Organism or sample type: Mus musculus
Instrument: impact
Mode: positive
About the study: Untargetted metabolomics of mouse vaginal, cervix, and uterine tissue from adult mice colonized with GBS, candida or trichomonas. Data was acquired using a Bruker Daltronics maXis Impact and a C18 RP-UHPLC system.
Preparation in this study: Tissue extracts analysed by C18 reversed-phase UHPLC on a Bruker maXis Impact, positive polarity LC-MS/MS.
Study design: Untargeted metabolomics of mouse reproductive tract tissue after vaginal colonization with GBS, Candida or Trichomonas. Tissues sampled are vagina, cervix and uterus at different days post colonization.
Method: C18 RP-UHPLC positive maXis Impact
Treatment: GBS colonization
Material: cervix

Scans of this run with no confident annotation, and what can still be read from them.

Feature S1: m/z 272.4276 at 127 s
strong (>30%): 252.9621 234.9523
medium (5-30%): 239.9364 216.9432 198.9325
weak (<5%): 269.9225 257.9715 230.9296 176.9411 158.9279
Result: Likely inorganic or metal-containing ion. (p = 0.80)

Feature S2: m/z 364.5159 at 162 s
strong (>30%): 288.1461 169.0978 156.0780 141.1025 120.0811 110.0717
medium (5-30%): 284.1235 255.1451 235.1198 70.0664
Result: By mass alone: 120.0811 C8H10N+, 70.0664 C4H8N+. Often a marker: 120.0811 (phenylalanine immonium); isomers are possible.

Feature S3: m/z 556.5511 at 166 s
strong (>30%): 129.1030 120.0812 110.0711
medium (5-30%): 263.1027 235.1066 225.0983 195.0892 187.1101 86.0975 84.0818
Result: By mass alone: 120.0812 C8H10N+, 110.0711 C5H8N3+, 86.0975 C5H12N+, 84.0818 C5H10N+. Often a marker: 120.0812 (phenylalanine immonium), 110.0711 (histidine immonium), 84.0818 (lysine or pipecolate immonium); isomers are possible.

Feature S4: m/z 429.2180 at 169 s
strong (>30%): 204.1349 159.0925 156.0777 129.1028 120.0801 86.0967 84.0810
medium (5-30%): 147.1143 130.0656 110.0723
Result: By mass alone: 159.0925 C10H11N2+, 130.0656 C9H8N+, 86.0967 C5H12N+, 84.0810 C5H10N+. Often a marker: 159.0925 (tryptophan immonium), 130.0656 (indole methylene), 86.0967 (leucine or isoleucine immonium); isomers are possible.

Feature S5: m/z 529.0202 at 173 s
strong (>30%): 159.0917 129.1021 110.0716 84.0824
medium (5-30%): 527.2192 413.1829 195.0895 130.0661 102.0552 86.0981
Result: By mass alone: 159.0917 C10H11N2+, 130.0661 C9H8N+, 102.0552 C4H8NO2+. Often a marker: 159.0917 (tryptophan immonium), 130.0661 (indole methylene); isomers are possible.

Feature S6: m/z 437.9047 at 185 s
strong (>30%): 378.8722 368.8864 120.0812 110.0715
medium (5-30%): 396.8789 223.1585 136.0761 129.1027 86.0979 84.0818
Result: By mass alone: 120.0812 C8H10N+, 110.0715 C5H8N3+, 86.0979 C5H12N+, 84.0818 C5H10N+. Often a marker: 120.0812 (phenylalanine immonium), 110.0715 (histidine immonium), 86.0979 (leucine or isoleucine immonium); isomers are possible.

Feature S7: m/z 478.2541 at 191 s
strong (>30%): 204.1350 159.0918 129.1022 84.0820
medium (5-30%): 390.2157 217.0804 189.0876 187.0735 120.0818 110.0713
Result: By mass alone: 159.0918 C10H11N2+, 120.0818 C8H10N+, 110.0713 C5H8N3+, 84.0820 C5H10N+. Often a marker: 159.0918 (tryptophan immonium), 120.0818 (phenylalanine immonium), 110.0713 (histidine immonium); isomers are possible.

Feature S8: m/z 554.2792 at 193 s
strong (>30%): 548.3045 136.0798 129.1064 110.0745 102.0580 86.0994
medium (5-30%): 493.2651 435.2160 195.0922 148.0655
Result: Unknown.

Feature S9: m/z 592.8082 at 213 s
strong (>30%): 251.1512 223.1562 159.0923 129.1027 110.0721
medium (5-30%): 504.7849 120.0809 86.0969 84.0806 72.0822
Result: By mass alone: 159.0923 C10H11N2+, 120.0809 C8H10N+, 86.0969 C5H12N+, 84.0806 C5H10N+. Often a marker: 159.0923 (tryptophan immonium), 120.0809 (phenylalanine immonium), 86.0969 (leucine or isoleucine immonium); isomers are possible.

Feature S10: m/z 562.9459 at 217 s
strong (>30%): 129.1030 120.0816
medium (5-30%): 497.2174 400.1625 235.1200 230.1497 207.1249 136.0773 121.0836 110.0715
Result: By mass alone: 136.0773 C8H10NO+, 120.0816 C8H10N+. Often a marker: 136.0773 (tyrosine immonium), 120.0816 (phenylalanine immonium); isomers are possible.

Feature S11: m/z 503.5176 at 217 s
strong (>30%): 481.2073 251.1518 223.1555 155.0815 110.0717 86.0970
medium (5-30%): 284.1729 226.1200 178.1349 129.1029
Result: By mass alone: 86.0970 C5H12N+. Often a marker: 86.0970 (leucine or isoleucine immonium); isomers are possible.

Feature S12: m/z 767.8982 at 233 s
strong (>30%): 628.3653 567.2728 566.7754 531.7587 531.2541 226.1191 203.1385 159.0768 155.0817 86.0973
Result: By mass alone: 159.0768 C6H11N2O3+, 86.0973 C5H12N+. Often a marker: 86.0973 (leucine or isoleucine immonium); isomers are possible.

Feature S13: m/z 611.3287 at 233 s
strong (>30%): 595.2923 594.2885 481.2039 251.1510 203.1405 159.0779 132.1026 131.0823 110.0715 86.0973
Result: By mass alone: 86.0973 C5H12N+. Often a marker: 86.0973 (leucine or isoleucine immonium); isomers are possible.

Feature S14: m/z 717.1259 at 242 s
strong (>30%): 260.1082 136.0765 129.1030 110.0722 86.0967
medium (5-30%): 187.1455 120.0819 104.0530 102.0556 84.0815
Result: By mass alone: 120.0819 C8H10N+, 102.0556 C4H8NO2+, 86.0967 C5H12N+, 84.0815 C5H10N+. Often a marker: 120.0819 (phenylalanine immonium), 86.0967 (leucine or isoleucine immonium), 84.0815 (lysine or pipecolate immonium); isomers are possible.
